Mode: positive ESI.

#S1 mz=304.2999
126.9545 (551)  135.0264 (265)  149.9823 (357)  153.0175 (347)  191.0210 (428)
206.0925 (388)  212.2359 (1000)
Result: Ion formula probably C21H38N+. Much of the strong signal is not assigned to this ion. RT = 6.2 min

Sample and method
Instrument: maXis
Run type: standard
Material: natural product library compound MLS001141300
Method: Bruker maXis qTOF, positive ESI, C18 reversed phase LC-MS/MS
Title: NIH Natural Products Library
Accession: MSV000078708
